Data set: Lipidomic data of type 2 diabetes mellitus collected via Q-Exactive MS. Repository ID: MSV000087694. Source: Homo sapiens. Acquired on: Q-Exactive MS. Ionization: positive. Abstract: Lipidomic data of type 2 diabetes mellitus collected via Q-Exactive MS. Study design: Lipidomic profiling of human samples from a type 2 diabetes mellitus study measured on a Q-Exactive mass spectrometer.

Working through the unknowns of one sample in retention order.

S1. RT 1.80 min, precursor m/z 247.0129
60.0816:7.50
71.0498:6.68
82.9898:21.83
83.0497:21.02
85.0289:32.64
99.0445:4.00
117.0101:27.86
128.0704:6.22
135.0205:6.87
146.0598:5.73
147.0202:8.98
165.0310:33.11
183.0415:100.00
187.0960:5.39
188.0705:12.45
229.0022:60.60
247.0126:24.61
Likely formula C5H12O7P2 ([M+H]+, ion C5H13O7P2+).
Annotated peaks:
247.0126 = C5H13O7P2+ (precursor)
229.0022 = C5H11O6P2+
165.0310 = C5H10O4P+
147.0202 = C5H8O3P+
135.0205 = C4H8O3P+
99.0445 = C5H7O2+
85.0289 = C4H5O2+
83.0497 = C5H7O+
82.9898 = H4O3P+
71.0498 = C4H7O+

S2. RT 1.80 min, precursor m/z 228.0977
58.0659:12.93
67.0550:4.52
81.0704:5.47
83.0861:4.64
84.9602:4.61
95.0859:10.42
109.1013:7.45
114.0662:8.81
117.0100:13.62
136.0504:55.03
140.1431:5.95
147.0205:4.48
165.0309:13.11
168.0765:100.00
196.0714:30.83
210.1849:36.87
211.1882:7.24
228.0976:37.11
Likely formula C9H13N3O4 ([M+H]+, ion C9H14N3O4+).
Possible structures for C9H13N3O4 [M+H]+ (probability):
COCC(=O)NC(Cc1cnc[nH]1)C(=O)O, p=12%
COC(=O)NC(Cc1cnc[nH]1)C(=O)OC (in silico), p=10%
COCc1[nH][nH]c(=O)c1C=NCC(=O)OC, p=7%
something else, p=71%
Annotated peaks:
228.0976 = C9H14N3O4+ (precursor)
196.0714 = C8H10N3O3+
168.0765 = C7H10N3O2+
165.0309 = C7H5N2O3+
136.0504 = C6H6N3O+
114.0662 = C4H8N3O+
109.1013 = C8H13+
95.0859 = C7H11+
83.0861 = C6H11+
81.0704 = C6H9+
67.0550 = C5H7+
58.0659 = C3H8N+

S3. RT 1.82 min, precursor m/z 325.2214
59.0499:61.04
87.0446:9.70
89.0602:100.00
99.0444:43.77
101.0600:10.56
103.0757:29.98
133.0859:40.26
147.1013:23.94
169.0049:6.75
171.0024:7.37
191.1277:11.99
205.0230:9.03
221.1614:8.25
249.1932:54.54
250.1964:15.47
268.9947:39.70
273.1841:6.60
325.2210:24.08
Tentative composition C15H33O7+. This ion alone may not settle the call.
Annotated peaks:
325.2210 = C15H33O7+ (precursor)
191.1277 = C9H19O4+
147.1013 = C7H15O3+
133.0859 = C6H13O3+
103.0757 = C5H11O2+
101.0600 = C5H9O2+
99.0444 = C5H7O2+
89.0602 = C4H9O2+
87.0446 = C4H7O2+
59.0499 = C3H7O+

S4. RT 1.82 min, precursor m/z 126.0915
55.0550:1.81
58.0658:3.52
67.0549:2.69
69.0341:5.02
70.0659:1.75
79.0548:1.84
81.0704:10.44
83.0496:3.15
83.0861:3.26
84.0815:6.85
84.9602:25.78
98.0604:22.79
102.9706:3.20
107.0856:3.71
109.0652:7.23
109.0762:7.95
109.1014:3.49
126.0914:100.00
Ion formula C7H12NO+; adduct and structure open. Possibly formed in the source.
Annotated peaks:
126.0914 = C7H12NO+ (precursor)
109.0652 = C7H9O+
98.0604 = C5H8NO+
84.0815 = C5H10N+
83.0861 = C6H11+
83.0496 = C5H7O+
81.0704 = C6H9+
79.0548 = C6H7+
70.0659 = C4H8N+
69.0341 = C4H5O+
67.0549 = C5H7+
58.0658 = C3H8N+
55.0550 = C4H7+

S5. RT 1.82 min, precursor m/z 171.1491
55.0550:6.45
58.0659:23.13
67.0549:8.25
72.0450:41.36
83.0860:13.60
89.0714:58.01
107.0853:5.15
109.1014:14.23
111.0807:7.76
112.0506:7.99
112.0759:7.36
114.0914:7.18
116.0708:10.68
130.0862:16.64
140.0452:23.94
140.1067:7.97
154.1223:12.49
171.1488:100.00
Likely formula C9H18N2O ([M+H]+, ion C9H19N2O+).
Possible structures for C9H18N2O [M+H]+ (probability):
6-amino-N-cyclopropylhexanamide, NCCCCCC(=O)NC1CC1, p=7%
3-Cyclohexyl-1,1-dimethylurea, CN(C)C(=O)NC1CCCCC1, p=5%
something else, p=88%
Annotated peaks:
171.1488 = C9H19N2O+ (precursor)
154.1223 = C9H16NO+
140.1067 = C8H14NO+
114.0914 = C6H12NO+
112.0759 = C6H10NO+
111.0807 = C7H11O+
109.1014 = C8H13+
107.0853 = C8H11+
89.0714 = C3H9N2O+
83.0860 = C6H11+
72.0450 = C3H6NO+
67.0549 = C5H7+
58.0659 = C3H8N+
55.0550 = C4H7+

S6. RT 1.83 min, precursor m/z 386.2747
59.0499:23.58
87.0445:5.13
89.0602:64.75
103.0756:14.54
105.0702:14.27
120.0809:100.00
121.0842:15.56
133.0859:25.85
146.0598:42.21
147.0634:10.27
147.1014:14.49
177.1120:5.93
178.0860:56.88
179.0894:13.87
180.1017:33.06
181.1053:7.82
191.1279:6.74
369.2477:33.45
Ion formula C17H40NO8+; adduct and structure open. A better scan would help confirm this.
Annotated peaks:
191.1279 = C9H19O4+
180.1017 = C10H14NO2+
178.0860 = C10H12NO2+
177.1120 = C8H17O4+
147.1014 = C7H15O3+
133.0859 = C6H13O3+
105.0702 = C8H9+
103.0756 = C5H11O2+
89.0602 = C4H9O2+
87.0445 = C4H7O2+
59.0499 = C3H7O+

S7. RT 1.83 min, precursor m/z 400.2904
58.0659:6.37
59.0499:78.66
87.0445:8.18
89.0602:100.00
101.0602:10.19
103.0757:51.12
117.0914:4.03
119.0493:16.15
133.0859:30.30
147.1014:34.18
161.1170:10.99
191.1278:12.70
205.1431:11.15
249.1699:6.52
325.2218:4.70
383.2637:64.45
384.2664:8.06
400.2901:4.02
Likely formula C18H38O8 ([M+NH4]+, ion C18H42NO8+).
Annotated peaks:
400.2901 = C18H42NO8+ (precursor)
205.1431 = C10H21O4+
191.1278 = C9H19O4+
161.1170 = C8H17O3+
147.1014 = C7H15O3+
133.0859 = C6H13O3+
119.0493 = C8H7O+
117.0914 = C6H13O2+
103.0757 = C5H11O2+
101.0602 = C5H9O2+
89.0602 = C4H9O2+
87.0445 = C4H7O2+
59.0499 = C3H7O+

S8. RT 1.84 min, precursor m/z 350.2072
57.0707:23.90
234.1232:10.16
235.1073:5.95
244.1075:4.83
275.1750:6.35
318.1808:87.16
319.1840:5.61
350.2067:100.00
Likely formula C18H27N3O4 ([M+H]+, ion C18H28N3O4+).
